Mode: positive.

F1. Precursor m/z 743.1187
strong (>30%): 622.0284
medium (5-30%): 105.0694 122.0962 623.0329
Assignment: By mass alone: 122.0962 C8H12N+, 105.0694 C8H9+. Elutes at 43 s.

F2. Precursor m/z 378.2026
strong (>30%): 136.0749 [C8H10NO+]
medium (5-30%): 116.0699 [C5H10NO2+] 137.0788 235.1444 [C13H19N2O2+ loss of C6H9NO3]
weak (<5%): 279.1335 [C14H19N2O4+ loss of C5H9NO]
Assignment: [M+H]+ of C19H27N3O5; probably Tyr-Val-Pro, CC(C)C(NC(=O)C(N)Cc1ccc(O)cc1)C(=O)N1CCCC1C(=O)O or a near isomer. Elutes at 98 s.
Possible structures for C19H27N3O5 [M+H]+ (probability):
- Tyr-Val-Pro, CC(C)C(NC(=O)C(N)Cc1ccc(O)cc1)C(=O)N1CCCC1C(=O)O: 78%
- other: 22%

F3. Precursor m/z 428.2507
strong (>30%): 183.1489 [C10H19N2O+] 200.1025 [C8H14N3O3+] 201.0877 [C8H13N2O4+]
medium (5-30%): 70.0658 [C4H8N+] 86.0939 90.0532 101.0711 [C4H9N2O+] 131.1194 155.0827 183.0784 184.1543 202.0868 [C12H12NO2+] 211.1459 [C16H19+] 218.1140 242.1491 [C11H20N3O3+ loss of C8H14N2O3] 339.2049 428.2504 [C19H34N5O6+ (precursor)]
weak (<5%): 84.0431
Assignment: Tentatively CC(C)CC(NC(=O)C1CCCN1)C(=O)NC(CCC(N)=O)C(=O)NC(C)C(=O)O or a related isomer (C19H33N5O6, [M+H]+). Elutes at 58 s.
Possible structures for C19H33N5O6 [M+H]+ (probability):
- CC(C)CC(NC(=O)C1CCCN1)C(=O)NC(CCC(N)=O)C(=O)NC(C)C(=O)O: 32%
- CCC(C)C(NC(=O)C1CCCN1)C(=O)NC(CCC(N)=O)C(=O)NC(C)C(=O)O: 25%
- other: 43%

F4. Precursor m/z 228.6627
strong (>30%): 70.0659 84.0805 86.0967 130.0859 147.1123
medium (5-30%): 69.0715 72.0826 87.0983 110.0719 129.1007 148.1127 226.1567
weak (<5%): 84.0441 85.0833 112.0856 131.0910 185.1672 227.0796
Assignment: Unknown. Elutes at 29 s.

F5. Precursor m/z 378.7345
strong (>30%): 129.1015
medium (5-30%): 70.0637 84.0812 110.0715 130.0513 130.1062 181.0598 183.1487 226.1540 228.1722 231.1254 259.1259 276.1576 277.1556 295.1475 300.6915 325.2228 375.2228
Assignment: By mass alone: 84.0812 C5H10N+, 70.0637 C4H8N+. Elutes at 51 s.

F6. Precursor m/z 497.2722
strong (>30%): 127.0861 [C6H11N2O+] 155.0813 [C7H11N2O2+] 230.1134 [C9H16N3O4+]
medium (5-30%): 70.0656 [C4H8N+] 133.0601 [C4H9N2O3+] 213.0869 231.1162
weak (<5%): 156.0839 240.1709 [C12H22N3O2+]
Assignment: Tentatively CCC(C)C(NC(=O)C1CCCN1C(=O)CN)C(=O)N1CCCC1C(=O)NC(CC(N)=O)C(=O)O or a related isomer (C22H36N6O7, [M+H]+). Elutes at 147 s.
Possible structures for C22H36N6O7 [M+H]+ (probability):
- CCC(C)C(NC(=O)C1CCCN1C(=O)CN)C(=O)N1CCCC1C(=O)NC(CC(N)=O)C(=O)O: 30%
- CC(C)CC(NC(=O)C1CCCN1C(=O)CN)C(=O)N1CCCC1C(=O)NC(CC(N)=O)C(=O)O (in silico): 10%
- other: 60%

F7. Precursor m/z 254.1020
strong (>30%): 136.0757 [C8H10NO+ loss of C4H6O4]
medium (5-30%): 91.0549 [C7H7+ loss of C5H9NO5] 110.0707 119.0485 [C8H7O+ loss of C4H9NO4] 123.0443 [C7H7O2+ loss of C5H9NO3] 147.0437 [C9H7O2+ loss of C3H9NO3] 165.0538 [C9H9O3+ loss of C3H7NO2]
weak (<5%): 84.0827 156.0744 231.1271
Assignment: [M+H]+ of C12H15NO5; best candidate, uncertain: N-Lactoyl-tyrosine (N-Lac-Tyr), CC(O)C(=O)NC(Cc1ccc(O)cc1)C(=O)O. Elutes at 100 s.
Possible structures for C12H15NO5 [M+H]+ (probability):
- N-Lactoyl-tyrosine (N-Lac-Tyr), CC(O)C(=O)NC(Cc1ccc(O)cc1)C(=O)O: 66%
- other: 34%

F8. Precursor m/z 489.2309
strong (>30%): 157.0599 [C6H9N2O3+] 199.0710 212.0926 216.0979 [C8H14N3O4+] 226.0824 [C9H12N3O4+] 229.1195 [C11H13N6+] 244.0929 [C9H14N3O5+] 246.1465 359.1194 [C13H19N4O8+ loss of C6H14N2O]
medium (5-30%): 87.0555 [C3H7N2O+] 102.0544 [C4H8NO2+] 166.0847 171.0764 [C7H11N2O3+] 181.0602 [C8H9N2O3+] 187.1064 [C8H15N2O3+] 209.0549 227.0670 294.1449 [C14H20N3O4+ loss of C5H13N3O5]
Assignment: Tentatively CCC(C)C(NC(=O)C(CC(N)=O)NC(=O)C(CCC(=O)O)NC(=O)C(N)CC(N)=O)C(=O)O or a related isomer (C19H32N6O9, [M+H]+). Elutes at 57 s.
Possible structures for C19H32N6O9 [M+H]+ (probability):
- CCC(C)C(NC(=O)C(CC(N)=O)NC(=O)C(CCC(=O)O)NC(=O)C(N)CC(N)=O)C(=O)O: 25%
- CC(C)CC(NC(=O)C(CC(N)=O)NC(=O)C(CCC(=O)O)NC(=O)C(N)CC(N)=O)C(=O)O (in silico): 8%
- other: 67%

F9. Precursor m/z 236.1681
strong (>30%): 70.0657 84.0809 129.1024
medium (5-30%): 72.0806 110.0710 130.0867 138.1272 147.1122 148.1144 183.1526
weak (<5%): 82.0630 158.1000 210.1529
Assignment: By mass alone: 72.0806 C4H10N+. Elutes at 33 s.

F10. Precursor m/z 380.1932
strong (>30%): 110.0709 [C5H8N3+] 156.0766 [C6H10N3O2+]
medium (5-30%): 84.0443 [C4H6NO+] 86.0968 [C5H12N+] 157.0786 197.1283 [C10H17N2O2+ loss of C7H9N3O3] 380.1919 [C17H26N5O5+ (precursor)]
weak (<5%): 111.0731 231.1231
Assignment: Ion formula probably C17H26N5O5+. Elutes at 47 s.

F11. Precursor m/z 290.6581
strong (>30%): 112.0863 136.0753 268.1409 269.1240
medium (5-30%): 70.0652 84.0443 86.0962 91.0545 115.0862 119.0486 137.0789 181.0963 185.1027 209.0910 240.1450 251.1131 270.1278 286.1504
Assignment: By mass alone: 86.0962 C5H12N+, 84.0443 C4H6NO+, 70.0652 C4H8N+. Elutes at 153 s.

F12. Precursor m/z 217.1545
strong (>30%): 70.0658 [C4H8N+ loss of C6H13NO3] 72.0813 [C4H10N+ loss of C6H11NO3] 116.0704 [C5H10NO2+ loss of C5H11NO]
medium (5-30%): 84.0804 [C5H10N+ loss of C5H11NO3] 110.0715 117.0729
Assignment: Ion C10H21N2O3+, likely [M+H]+ of C10H20N2O3; structure open. This scan alone may not settle the call. Elutes at 29 s.
Possible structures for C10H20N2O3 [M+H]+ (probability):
- Valylvaline, CC(C)C(N)C(=O)NC(C(=O)O)C(C)C: 14%
- other: 86%

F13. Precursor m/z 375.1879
strong (>30%): 86.0965 [C5H12N+] 136.0386 [C7H6NO2+] 148.0597 [C5H10NO4+] 164.0340 [C8H6NO3+] 182.0446 [C8H8NO4+ loss of C7H19N3O3] 183.1129 [C9H15N2O2+ loss of C6H12N2O5] 185.0549 [C7H9N2O4+ loss of C8H18N2O3] 203.0658 [C7H11N2O5+ loss of C8H16N2O2] 228.0503 [C9H10NO6+ loss of C6H17N3O] 245.0772 [C9H13N2O6+ loss of C6H14N2O] 262.1040
medium (5-30%): 102.0542 [C4H8NO2+] 130.0491 [C5H8NO3+] 133.0596 [C4H9N2O3+] 138.0904 [C8H12NO+] 141.1026 [C7H13N2O+] 200.1380 [C9H18N3O2+ loss of C6H9NO5] 215.1396 [C10H19N2O3+ loss of C5H8N2O4]
Assignment: Tentatively Ile-Asn-Glu, CCC(C)C(N)C(=O)NC(CC(N)=O)C(=O)NC(CCC(=O)O)C(=O)O or a related isomer (C15H26N4O7, [M+H]+). Elutes at 24 s.
Possible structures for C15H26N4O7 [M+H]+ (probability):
- Leu-Asn-Glu, CC(C)CC(N)C(=O)NC(CC(N)=O)C(=O)NC(CCC(=O)O)C(=O)O: 7%
- Ile-Asn-Glu, CCC(C)C(N)C(=O)NC(CC(N)=O)C(=O)NC(CCC(=O)O)C(=O)O: 6%
- other: 87%

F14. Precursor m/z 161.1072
strong (>30%): 143.0723 [C10H9N+•] 144.0805 [C10H10N+ loss of NH3]
medium (5-30%): 103.0545 [C8H7+ loss of C2H6N2] 115.0540 [C9H7+ loss of CH6N2] 117.0682 145.0829 155.0598
weak (<5%): 91.0539 [C7H7+ loss of C3H6N2]
Assignment: [M+H]+ of C10H12N2, probably Tryptamine, NCCc1c[nH]c2ccccc12. Class: Indoles and derivatives. Elutes at 74 s.
Possible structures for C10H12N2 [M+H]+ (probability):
- Tryptamine, NCCc1c[nH]c2ccccc12: 83%
- other: 17%

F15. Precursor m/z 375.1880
strong (>30%): 84.0444 [C4H6NO+] 102.0549 [C4H8NO2+] 129.1020 [C6H13N2O+] 139.0499 [C6H7N2O2+] 141.1015 [C7H13N2O+] 157.0596 [C6H9N2O3+] 166.0858 [C9H12NO2+] 181.0613 [C8H9N2O3+ loss of C7H18N2O4] 183.1125 [C9H15N2O2+ loss of C6H12N2O5] 187.1083 [C8H15N2O3+ loss of C7H12N2O4] 199.0703 [C8H11N2O4+ loss of C7H16N2O3] 209.0546 212.0911 [C10H14NO4+ loss of C5H13N3O3] 226.0821 [C9H12N3O4+ loss of C6H15NO3] 294.1454 [C14H20N3O4+ loss of CH7NO3]
medium (5-30%): 155.1182 [C8H15N2O+] 166.0487 [C8H8NO3+] 229.1179 [C10H17N2O4+ loss of C5H10N2O3]
Assignment: Tentatively Glu-Asn-Leu, CC(C)CC(NC(=O)C(CC(N)=O)NC(=O)C(N)CCC(=O)O)C(=O)O or a related isomer (C15H26N4O7, [M+H]+). Elutes at 52 s.
Possible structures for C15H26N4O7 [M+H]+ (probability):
- Glu-Asn-Leu, CC(C)CC(NC(=O)C(CC(N)=O)NC(=O)C(N)CCC(=O)O)C(=O)O: 21%
- Glu-Asn-Ile, CCC(C)C(NC(=O)C(CC(N)=O)NC(=O)C(N)CCC(=O)O)C(=O)O: 7%
- other: 72%

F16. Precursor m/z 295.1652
strong (>30%): 86.0964 [C5H12N+] 136.0749 [C8H10NO+ loss of C7H13NO3]
medium (5-30%): 69.0698 [C5H9+] 119.0484 [C8H7O+ loss of C7H16N2O3] 120.0802 [C8H10N+ loss of C7H13NO4] 123.0439 [C7H7O2+ loss of C8H16N2O2] 147.0434 [C9H7O2+ loss of C6H16N2O2] 165.0540 [C9H9O3+ loss of C6H14N2O] 182.0812 [C9H12NO3+ loss of C6H11NO]
Assignment: Tentatively H-Leu-Tyr-OH, CC(C)CC(N)C(=O)NC(Cc1ccc(O)cc1)C(=O)O or a related isomer (C15H22N2O4, [M+H]+). Elutes at 63 s.
Possible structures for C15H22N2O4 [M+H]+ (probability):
- H-Leu-Tyr-OH, CC(C)CC(N)C(=O)NC(Cc1ccc(O)cc1)C(=O)O: 57%
- Ile-Tyr, CCC(C)C(N)C(=O)NC(Cc1ccc(O)cc1)C(=O)O: 9%
- other: 34%

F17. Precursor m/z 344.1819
strong (>30%): 70.0654 [C4H8N+] 181.0971 [C9H13N2O2+ loss of C6H13NO4] 209.0921 [C10H13N2O3+ loss of C5H13NO3] 215.1394 [C10H19N2O3+ loss of C5H7NO3]
medium (5-30%): 84.0444 [C4H6NO+] 102.0545 [C4H8NO2+] 116.0701 [C5H10NO2+] 169.1300 182.0992 199.1097 216.1426 227.1053 230.1131 [C9H16N3O4+ loss of C6H10O2]
weak (<5%): 71.0691 201.1231 [C9H17N2O3+ loss of C6H9NO3] 210.0921 [C14H12NO+ loss of CH14N2O5] 213.0835 231.1208
Assignment: Tentatively Glu-Pro-Val, CC(C)C(NC(=O)C1CCCN1C(=O)C(N)CCC(=O)O)C(=O)O or a related isomer (C15H25N3O6, [M+H]+). Elutes at 35 s.
Possible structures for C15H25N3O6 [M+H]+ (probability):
- Glu-Pro-Val, CC(C)C(NC(=O)C1CCCN1C(=O)C(N)CCC(=O)O)C(=O)O: 53%
- Glu-Val-Pro, CC(C)C(NC(=O)C(N)CCC(=O)O)C(=O)N1CCCC1C(=O)O: 4%
- other: 43%

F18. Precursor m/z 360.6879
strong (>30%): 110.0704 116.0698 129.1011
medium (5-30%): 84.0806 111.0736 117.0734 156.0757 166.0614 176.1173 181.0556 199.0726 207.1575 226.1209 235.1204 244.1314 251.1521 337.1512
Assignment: By mass alone: 156.0757 C6H10N3O2+, 116.0698 C5H10NO2+, 110.0704 C5H8N3+, 84.0806 C5H10N+. Elutes at 108 s.

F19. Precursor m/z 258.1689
strong (>30%): 86.0965 [C5H12N+ loss of C8H12O4] 141.1019 175.1185
medium (5-30%): 70.0656 [C4H8N+ loss of C9H16O4] 87.0545 98.0239 [C4H4NO2+ loss of C9H20O2] 110.0232 [C5H4NO2+ loss of C8H20O2] 112.0859 113.1068 116.0702 [C5H10NO2+ loss of C8H14O2] 130.0968 155.1178 156.1129 158.0918 166.0857 176.1205 185.1029 253.1652
Assignment: Ion formula probably C13H24NO4+. The call may need more than this one scan. Elutes at 117 s.
Possible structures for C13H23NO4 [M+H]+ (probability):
- 4-oxo-4-(2,2,6,6-tetramethylpiperidin-4-yl)oxybutanoic acid, CC1(C)CC(OC(=O)CCC(=O)O)CC(C)(C)N1: 22%
- other: 78%

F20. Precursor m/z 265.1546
strong (>30%): 120.0805 [C8H10N+ loss of C6H11NO3]
medium (5-30%): 72.0813 [C4H10N+ loss of C10H11NO3] 103.0541 [C8H7+ loss of C6H14N2O3] 116.0700 [C5H10NO2+ loss of C9H11NO] 121.0834 166.0858 [C9H12NO2+ loss of C5H9NO]
Assignment: Ion C14H21N2O3+, likely [M+H]+ of C14H20N2O3; structure open. Class: Carboxylic acids and derivatives. Elutes at 124 s.
Possible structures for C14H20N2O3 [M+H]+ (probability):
- Valylphenylalanine, CC(C)C(N)C(=O)NC(Cc1ccccc1)C(=O)O: 10%
- other: 90%

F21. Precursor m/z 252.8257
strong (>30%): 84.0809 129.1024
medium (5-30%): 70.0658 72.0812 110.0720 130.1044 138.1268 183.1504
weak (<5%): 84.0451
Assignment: No confident match or formula. Elutes at 52 s.

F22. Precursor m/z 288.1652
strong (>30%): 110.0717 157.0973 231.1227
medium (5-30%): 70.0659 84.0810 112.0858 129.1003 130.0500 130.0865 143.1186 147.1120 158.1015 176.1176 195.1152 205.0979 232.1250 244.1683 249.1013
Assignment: By mass alone: 147.1120 C6H15N2O2+, 143.1186 C7H15N2O+, 84.0810 C5H10N+, 70.0659 C4H8N+. Elutes at 59 s.

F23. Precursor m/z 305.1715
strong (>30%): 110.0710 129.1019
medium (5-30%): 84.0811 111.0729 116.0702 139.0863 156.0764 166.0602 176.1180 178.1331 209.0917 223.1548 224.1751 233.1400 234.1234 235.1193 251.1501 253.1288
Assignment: By mass alone: 116.0702 C5H10NO2+, 84.0811 C5H10N+. Elutes at 27 s.

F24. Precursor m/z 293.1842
strong (>30%): 70.0659 [C4H8N+] 84.0446 [C4H6NO+] 86.0965 [C5H12N+] 130.0861 [C6H12NO2+ loss of C10H13NO] 147.1121 [C6H15N2O2+ loss of C10H10O] 197.1288 [C10H17N2O2+ loss of C6H8O] 244.1654
medium (5-30%): 72.0808 [C4H10N+] 84.0809 [C5H10N+] 102.0544 [C4H8NO2+ loss of C12H17NO] 129.0653 [C5H9N2O2+ loss of C11H16O] 129.1020 [C6H13N2O+ loss of C10H12O2] 131.0886 169.1317 170.1164 [C9H16NO2+ loss of C7H9NO] 215.1386 [C10H19N2O3+ loss of C6H6] 226.1555 245.1697
Assignment: Ion formula probably C16H25N2O3+. The call may need more than this one scan. Elutes at 86 s.

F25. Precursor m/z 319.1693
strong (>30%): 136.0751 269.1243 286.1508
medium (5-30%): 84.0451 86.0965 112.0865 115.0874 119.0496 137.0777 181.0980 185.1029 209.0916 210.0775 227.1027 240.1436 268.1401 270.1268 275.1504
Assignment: By mass alone: 86.0965 C5H12N+, 84.0451 C4H6NO+. Elutes at 94 s.

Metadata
Source given for the study: food metagenome
MS platform: maXis
Run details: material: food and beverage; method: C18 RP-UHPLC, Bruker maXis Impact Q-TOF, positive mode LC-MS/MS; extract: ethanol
Project: Global Foodomics dataset 3500
